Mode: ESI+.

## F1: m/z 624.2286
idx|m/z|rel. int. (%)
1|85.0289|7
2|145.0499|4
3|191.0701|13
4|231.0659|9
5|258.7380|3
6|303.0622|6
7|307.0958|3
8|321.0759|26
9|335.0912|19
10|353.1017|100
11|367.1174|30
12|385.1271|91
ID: Ion formula probably C29H38NO14+. (p = 0.74). Retention 310 s.
Peaks:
- 85.0289: C4H5O2+
- 145.0499: C6H9O4+
- 191.0701: C11H11O3+
- 231.0659: C13H11O4+
- 321.0759: C19H13O5+
- 335.0912: C20H15O5+
- 353.1017: C20H17O6+
- 367.1174: C21H19O6+
- 385.1271: C21H21O7+

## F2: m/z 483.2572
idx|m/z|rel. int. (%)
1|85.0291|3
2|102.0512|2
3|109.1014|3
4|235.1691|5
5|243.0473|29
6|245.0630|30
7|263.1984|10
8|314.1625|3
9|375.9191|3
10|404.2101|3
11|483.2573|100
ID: Ion formula probably C23H40NaO9+. (p = 0.52). Retention 331 s.
Peaks:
- 85.0291: C4H5O2+
- 109.1014: C8H13+
- 235.1691: C15H23O2+
- 243.0473: C8H12NaO7+
- 245.0630: C8H14NaO7+
- 263.1984: C15H28NaO2+
- 483.2573: C23H40NaO9+ precursor

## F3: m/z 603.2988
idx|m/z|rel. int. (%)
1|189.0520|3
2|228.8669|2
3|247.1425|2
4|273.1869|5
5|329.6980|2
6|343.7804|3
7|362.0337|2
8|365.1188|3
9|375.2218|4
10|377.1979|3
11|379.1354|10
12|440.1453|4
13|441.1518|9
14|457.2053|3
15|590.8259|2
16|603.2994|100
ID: Ion formula probably C27H48NaO13+. This ion alone may not settle the call. Retention 300 s.

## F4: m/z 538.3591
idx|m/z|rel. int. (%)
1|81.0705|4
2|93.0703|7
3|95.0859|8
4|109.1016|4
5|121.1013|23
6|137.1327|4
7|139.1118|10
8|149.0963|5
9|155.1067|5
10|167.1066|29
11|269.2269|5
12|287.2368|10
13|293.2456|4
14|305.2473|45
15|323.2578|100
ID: Ion formula probably C26H52NO10+. This scan alone may not settle the call. Much of the strong signal is not assigned to this ion. Retention 308 s.

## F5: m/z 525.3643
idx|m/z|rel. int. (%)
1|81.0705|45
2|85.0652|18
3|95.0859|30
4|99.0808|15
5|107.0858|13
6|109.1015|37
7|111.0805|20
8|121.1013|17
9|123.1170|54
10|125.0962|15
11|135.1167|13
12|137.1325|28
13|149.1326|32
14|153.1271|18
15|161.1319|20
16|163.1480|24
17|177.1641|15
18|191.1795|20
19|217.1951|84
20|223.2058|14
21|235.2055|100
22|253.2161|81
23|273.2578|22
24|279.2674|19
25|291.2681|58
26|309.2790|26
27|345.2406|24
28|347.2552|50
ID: By mass alone: 163.1480 C12H19+, 153.1271 C10H17O+, 149.1326 C11H17+, 137.1325 C10H17+, 135.1167 C10H15+, 125.0962 C8H13O+, 123.1170 C9H15+, 121.1013 C9H13+, 111.0805 C7H11O+, 109.1015 C8H13+, 107.0858 C8H11+, 99.0808 C6H11O+, 95.0859 C7H11+, 85.0652 C5H9O+. Candidate ion formulas, none certain: C27H49N4O6+ (85% of fragment height). Retention 298 s.

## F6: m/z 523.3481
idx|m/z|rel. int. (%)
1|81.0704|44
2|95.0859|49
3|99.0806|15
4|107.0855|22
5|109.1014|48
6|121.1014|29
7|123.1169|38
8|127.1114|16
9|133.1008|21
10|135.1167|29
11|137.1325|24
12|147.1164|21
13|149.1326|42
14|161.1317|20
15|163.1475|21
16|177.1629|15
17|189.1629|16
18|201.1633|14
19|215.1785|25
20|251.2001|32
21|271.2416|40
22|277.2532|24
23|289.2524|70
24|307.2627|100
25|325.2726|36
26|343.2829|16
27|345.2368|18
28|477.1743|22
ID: By mass alone: 149.1326 C11H17+, 147.1164 C11H15+, 137.1325 C10H17+, 135.1167 C10H15+, 133.1008 C10H13+, 127.1114 C8H15O+, 123.1169 C9H15+, 121.1014 C9H13+, 109.1014 C8H13+, 107.0855 C8H11+, 99.0806 C6H11O+, 95.0859 C7H11+. Retention 309 s.

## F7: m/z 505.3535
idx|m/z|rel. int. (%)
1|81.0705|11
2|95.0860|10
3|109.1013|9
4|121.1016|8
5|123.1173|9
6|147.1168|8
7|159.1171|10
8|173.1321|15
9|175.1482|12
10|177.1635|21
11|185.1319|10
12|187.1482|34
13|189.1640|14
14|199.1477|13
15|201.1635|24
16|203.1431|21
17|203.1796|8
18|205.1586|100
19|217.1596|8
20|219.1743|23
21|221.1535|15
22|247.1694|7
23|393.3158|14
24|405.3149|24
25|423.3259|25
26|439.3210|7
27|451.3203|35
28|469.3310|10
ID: Tentatively Arjungenin, CC1(C)CCC2(C(=O)O)CCC3(C)C(=CCC4C5(C)CC(O)C(O)C(C)(CO)C5CCC43C)C2C1O or a related isomer (C30H48O6, [M+H]+). (p = 0.58). Retention 313 s.
Candidates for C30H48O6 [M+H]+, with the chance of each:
- 0.15 Myrianthic acid, CC1CCC2(C(=O)O)CCC3(C)C(=CCC4C5(C)CC(O)C(O)C(C)(CO)C5CCC43C)C2C1(C)O
- 0.10 Arjungenin, CC1(C)CCC2(C(=O)O)CCC3(C)C(=CCC4C5(C)CC(O)C(O)C(C)(CO)C5CCC43C)C2C1O
- 0.04 1,2,3,19-Tetrahydroxyurs-12-en-28-oic acid, CC1CCC2(C(=O)O)CCC3(C)C(=CCC4C5(C)C(O)C(O)C(O)C(C)(C)C5CCC43C)C2C1(C)O
- 0.71 none of these
Peaks:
- 81.0705: C6H9+
- 95.0860: C7H11+
- 109.1013: C8H13+
- 121.1016: C9H13+
- 123.1173: C9H15+
- 147.1168: C11H15+
- 159.1171: C12H15+
- 173.1321: C13H17+
- 175.1482: C13H19+
- 177.1635: C13H21+
- 185.1319: C14H17+
- 187.1482: C14H19+
- 189.1640: C14H21+
- 199.1477: C15H19+
- 201.1635: C15H21+
- 203.1431: C14H19O+
- 203.1796: C15H23+
- 205.1586: C14H21O+
- 217.1596: C15H21O+
- 219.1743: C15H23O+
- 221.1535: C14H21O2+
- 247.1694: C16H23O2+
- 393.3158: C28H41O+
- 405.3149: C29H41O+
- 423.3259: C29H43O2+ (loss of CH6O4)
- 439.3210: C29H43O3+ (loss of CH6O3)
- 451.3203: C30H43O3+ (loss of 3 H2O)
- 469.3310: C30H45O4+ (loss of 2 H2O)

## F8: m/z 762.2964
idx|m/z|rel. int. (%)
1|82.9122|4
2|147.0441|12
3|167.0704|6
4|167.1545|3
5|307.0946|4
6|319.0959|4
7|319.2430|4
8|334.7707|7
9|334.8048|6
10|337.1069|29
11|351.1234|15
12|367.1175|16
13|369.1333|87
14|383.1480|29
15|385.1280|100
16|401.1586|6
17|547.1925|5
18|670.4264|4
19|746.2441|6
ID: Ion C37H48NO16+, likely [M+NH4]+ of C37H44O16; structure open. Class: 2-arylbenzofuran flavonoids. (p = 0.88). Retention 311 s.
Peaks:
- 147.0441: C9H7O2+
- 167.0704: C9H11O3+
- 337.1069: C20H17O5+
- 351.1234: C21H19O5+
- 367.1175: C21H19O6+
- 369.1333: C21H21O6+
- 383.1480: C22H23O6+
- 385.1280: C21H21O7+
- 401.1586: C22H25O7+

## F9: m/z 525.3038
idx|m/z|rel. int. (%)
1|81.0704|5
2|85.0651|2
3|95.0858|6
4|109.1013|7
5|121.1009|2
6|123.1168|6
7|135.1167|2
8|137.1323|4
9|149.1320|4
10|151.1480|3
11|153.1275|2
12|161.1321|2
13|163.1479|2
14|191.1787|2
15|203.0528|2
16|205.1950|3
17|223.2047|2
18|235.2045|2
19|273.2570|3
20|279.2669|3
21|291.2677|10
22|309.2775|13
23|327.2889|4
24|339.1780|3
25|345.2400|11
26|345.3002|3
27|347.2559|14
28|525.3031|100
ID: Ion C26H46NaO9+, likely [M+Na]+ of C26H46O9; structure open. This scan alone may not settle the call. (p = 0.90). Retention 309 s.
Peaks:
- 81.0704: C6H9+
- 85.0651: C5H9O+
- 95.0858: C7H11+
- 109.1013: C8H13+
- 121.1009: C9H13+
- 123.1168: C9H15+
- 135.1167: C10H15+
- 137.1323: C10H17+
- 149.1320: C11H17+
- 151.1480: C11H19+
- 153.1275: C10H17O+
- 161.1321: C12H17+
- 163.1479: C12H19+
- 191.1787: C14H23+
- 203.0528: C6H12NaO6+
- 205.1950: C15H25+
- 223.2047: C15H27O+
- 273.2570: C20H33+
- 291.2677: C20H35O+
- 327.2889: C20H39O3+
- 339.1780: C16H28NaO6+
- 345.2400: C20H34NaO3+
- 345.3002: C20H41O4+
- 347.2559: C20H36NaO3+
- 525.3031: C26H46NaO9+ precursor

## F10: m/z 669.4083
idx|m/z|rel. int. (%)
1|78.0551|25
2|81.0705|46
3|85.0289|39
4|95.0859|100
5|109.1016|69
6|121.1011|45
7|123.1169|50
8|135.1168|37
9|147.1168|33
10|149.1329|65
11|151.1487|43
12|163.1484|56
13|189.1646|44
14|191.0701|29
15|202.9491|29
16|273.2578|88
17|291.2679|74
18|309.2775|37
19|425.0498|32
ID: By mass alone: 163.1484 C12H19+, 149.1329 C11H17+, 147.1168 C11H15+, 135.1168 C10H15+, 123.1169 C9H15+, 121.1011 C9H13+, 109.1016 C8H13+, 95.0859 C7H11+, 78.0551 C2H8NO2+. Retention 318 s.

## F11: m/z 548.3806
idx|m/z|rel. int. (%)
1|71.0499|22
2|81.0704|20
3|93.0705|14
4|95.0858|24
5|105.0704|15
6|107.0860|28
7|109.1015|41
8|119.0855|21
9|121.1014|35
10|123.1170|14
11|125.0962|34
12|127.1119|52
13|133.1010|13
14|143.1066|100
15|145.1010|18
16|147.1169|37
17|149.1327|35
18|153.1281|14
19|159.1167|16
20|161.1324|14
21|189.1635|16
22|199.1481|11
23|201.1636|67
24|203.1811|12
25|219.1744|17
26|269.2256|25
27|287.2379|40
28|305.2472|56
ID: By mass alone: 161.1324 C12H17+, 159.1167 C12H15+, 149.1327 C11H17+, 147.1169 C11H15+, 145.1010 C11H13+, 143.1066 C8H15O2+, 133.1010 C10H13+, 127.1119 C8H15O+, 125.0962 C8H13O+, 123.1170 C9H15+, 121.1014 C9H13+, 119.0855 C9H11+, 109.1015 C8H13+, 107.0860 C8H11+, 95.0858 C7H11+. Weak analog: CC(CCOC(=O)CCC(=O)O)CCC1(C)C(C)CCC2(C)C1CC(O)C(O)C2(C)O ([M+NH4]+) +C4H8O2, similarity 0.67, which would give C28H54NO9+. Retention 304 s.

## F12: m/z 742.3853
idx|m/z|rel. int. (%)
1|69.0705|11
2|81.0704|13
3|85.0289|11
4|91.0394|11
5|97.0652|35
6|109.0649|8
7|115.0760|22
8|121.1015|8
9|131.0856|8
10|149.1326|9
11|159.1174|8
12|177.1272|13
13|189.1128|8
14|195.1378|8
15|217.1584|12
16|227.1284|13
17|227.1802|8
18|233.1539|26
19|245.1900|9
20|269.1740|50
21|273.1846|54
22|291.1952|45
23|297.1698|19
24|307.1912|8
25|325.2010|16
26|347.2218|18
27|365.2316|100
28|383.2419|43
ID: Ion C33H60NO17+, likely [M+NH4]+ of C33H56O17; structure open. This scan alone may not settle the call. (p = 0.88). Retention 311 s.
Peaks:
- 69.0705: C5H9+
- 81.0704: C6H9+
- 85.0289: C4H5O2+
- 91.0394: C3H7O3+
- 97.0652: C6H9O+
- 109.0649: C7H9O+
- 115.0760: C6H11O2+
- 121.1015: C9H13+
- 131.0856: C10H11+
- 149.1326: C11H17+
- 159.1174: C12H15+
- 177.1272: C12H17O+
- 189.1128: C9H17O4+
- 195.1378: C12H19O2+
- 217.1584: C15H21O+
- 227.1284: C12H19O4+
- 227.1802: C17H23+
- 233.1539: C15H21O2+
- 245.1900: C17H25O+
- 269.1740: C15H25O4+
- 273.1846: C18H25O2+
- 291.1952: C18H27O3+
- 297.1698: C16H25O5+
- 307.1912: C18H27O4+
- 325.2010: C18H29O5+
- 347.2218: C21H31O4+
- 365.2316: C21H33O5+
- 383.2419: C21H35O6+

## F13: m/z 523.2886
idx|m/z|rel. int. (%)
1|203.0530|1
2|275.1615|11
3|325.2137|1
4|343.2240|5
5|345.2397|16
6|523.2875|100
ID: Ion C26H44NaO9+, likely [M+Na]+ of C26H44O9; structure open. This scan alone may not settle the call. (p = 0.77). Retention 334 s.
Peaks:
- 203.0530: C6H12NaO6+
- 275.1615: C15H24NaO3+
- 325.2137: C20H30NaO2+
- 343.2240: C20H32NaO3+
- 345.2397: C20H34NaO3+
- 523.2875: C26H44NaO9+ precursor

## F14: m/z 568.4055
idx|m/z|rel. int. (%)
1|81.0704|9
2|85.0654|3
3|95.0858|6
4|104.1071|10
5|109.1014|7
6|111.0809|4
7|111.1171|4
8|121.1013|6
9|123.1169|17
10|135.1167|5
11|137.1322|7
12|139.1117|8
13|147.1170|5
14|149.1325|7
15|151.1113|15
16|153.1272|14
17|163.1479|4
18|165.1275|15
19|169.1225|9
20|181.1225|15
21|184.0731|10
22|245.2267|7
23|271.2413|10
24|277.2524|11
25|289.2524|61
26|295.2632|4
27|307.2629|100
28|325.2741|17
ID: Candidate ion formulas, none certain: C28H58NO10+ (91% of fragment height). Assuming C28H58NO10+: fragments: 307.2629 C20H35O2+, 295.2632 C19H35O2+, 289.2524 C20H33O+, 277.2524 C19H33O+, 271.2413 C20H31+, 245.2267 C18H29+, 181.1225 C11H17O2+, 169.1225 C10H17O2+, 165.1275 C11H17O+, 163.1479 C12H19+, 153.1272 C10H17O+, 151.1113 C10H15O+, 149.1325 C11H17+, 147.1170 C11H15+, 139.1117 C9H15O+, 137.1322 C10H17+, 135.1167 C10H15+, 123.1169 C9H15+, 121.1013 C9H13+, 111.1171 C8H15+, 109.1014 C8H13+, 95.0858 C7H11+, 81.0704 C6H9+. Retention 297 s.

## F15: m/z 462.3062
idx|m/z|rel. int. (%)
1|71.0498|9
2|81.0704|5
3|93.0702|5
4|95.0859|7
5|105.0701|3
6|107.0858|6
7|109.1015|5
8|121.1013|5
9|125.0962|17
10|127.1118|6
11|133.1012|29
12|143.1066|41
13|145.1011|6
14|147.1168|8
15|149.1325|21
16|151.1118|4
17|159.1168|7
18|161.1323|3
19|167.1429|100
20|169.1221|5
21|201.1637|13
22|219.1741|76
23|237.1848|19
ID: Ion C23H44NO8+, likely [M+NH4]+ of C23H40O8; structure open. (p = 0.81). Retention 309 s.
Peaks:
- 71.0498: C4H7O+
- 81.0704: C6H9+
- 93.0702: C7H9+
- 95.0859: C7H11+
- 107.0858: C8H11+
- 109.1015: C8H13+
- 121.1013: C9H13+
- 125.0962: C8H13O+
- 127.1118: C8H15O+
- 133.1012: C10H13+
- 143.1066: C8H15O2+
- 145.1011: C11H13+
- 147.1168: C11H15+
- 149.1325: C11H17+
- 159.1168: C12H15+
- 167.1429: C11H19O+
- 169.1221: C10H17O2+
- 201.1637: C15H21+
- 219.1741: C15H23O+
- 237.1848: C15H25O2+

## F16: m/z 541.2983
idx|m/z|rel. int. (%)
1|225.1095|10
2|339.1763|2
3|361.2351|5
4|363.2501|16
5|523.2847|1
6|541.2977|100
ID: Ion formula probably C26H46NaO10+. This ion alone may not settle the call. (p = 0.79). Retention 306 s.
Peaks:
- 225.1095: C10H18NaO4+
- 361.2351: C20H34NaO4+
- 363.2501: C20H36NaO4+
- 541.2977: C26H46NaO10+ precursor

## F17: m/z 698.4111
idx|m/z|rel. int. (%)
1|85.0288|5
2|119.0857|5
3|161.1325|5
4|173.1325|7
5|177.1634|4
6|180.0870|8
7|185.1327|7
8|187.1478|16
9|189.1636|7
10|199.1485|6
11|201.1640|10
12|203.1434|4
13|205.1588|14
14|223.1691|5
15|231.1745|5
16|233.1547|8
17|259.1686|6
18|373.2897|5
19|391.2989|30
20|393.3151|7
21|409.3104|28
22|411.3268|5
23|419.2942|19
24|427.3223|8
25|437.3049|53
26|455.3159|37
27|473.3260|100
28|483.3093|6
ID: Tentatively CC1(C)CCC2(C(=O)OC3OC(CO)C(O)C(O)C3O)CCC3(C)C(=CCC4C5(C)CC(O)C(O)C(C)(OC=O)C5CCC43C)C2C1O or a related isomer (C36H56O12, [M+NH4]+). Class: Prenol lipids. (p = 0.52). Retention 294 s.
Peaks:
- 85.0288: C4H5O2+
- 119.0857: C9H11+
- 161.1325: C12H17+
- 173.1325: C13H17+
- 177.1634: C13H21+
- 180.0870: C6H14NO5+
- 185.1327: C14H17+
- 187.1478: C14H19+
- 189.1636: C14H21+
- 199.1485: C15H19+
- 201.1640: C15H21+
- 203.1434: C14H19O+
- 205.1588: C14H21O+
- 223.1691: C14H23O2+
- 231.1745: C16H23O+
- 259.1686: C17H23O2+
- 373.2897: C28H37+
- 393.3151: C28H41O+
- 409.3104: C28H41O2+
- 411.3268: C28H43O2+
- 455.3159: C29H43O4+
- 473.3260: C29H45O5+

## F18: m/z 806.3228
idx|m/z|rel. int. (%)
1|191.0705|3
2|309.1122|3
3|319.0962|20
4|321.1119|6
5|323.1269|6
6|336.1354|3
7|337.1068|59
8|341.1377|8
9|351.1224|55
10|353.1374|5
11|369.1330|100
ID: Ion formula probably C39H52NO17+. This ion alone may not settle the call. (p = 0.62). Retention 320 s.
Peaks:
- 319.0962: C20H15O4+
- 321.1119: C20H17O4+
- 323.1269: C20H19O4+
- 337.1068: C20H17O5+
- 341.1377: C20H21O5+
- 351.1224: C21H19O5+
- 353.1374: C21H21O5+
- 369.1330: C21H21O6+

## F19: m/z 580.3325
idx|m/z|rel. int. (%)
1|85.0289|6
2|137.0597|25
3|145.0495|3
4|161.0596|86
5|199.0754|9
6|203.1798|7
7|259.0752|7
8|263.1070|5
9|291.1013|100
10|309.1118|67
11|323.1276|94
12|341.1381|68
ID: Ion C27H50NO12+, likely [M+NH4]+ of C27H46O12; structure open. This scan alone may not settle the call. (p = 0.93). Retention 306 s.
Peaks:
- 85.0289: C4H5O2+
- 137.0597: C8H9O2+
- 161.0596: C10H9O2+
- 199.0754: C13H11O2+
- 203.1798: C15H23+
- 259.0752: C18H11O2+
- 263.1070: C18H15O2+
- 291.1013: C19H15O3+
- 309.1118: C19H17O4+

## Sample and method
Species: Lithospermum caroliniense
Mass spectrometer: Orbitrap Fusion
Setting: botanical garden, adult live plants
Material: leaf
Project: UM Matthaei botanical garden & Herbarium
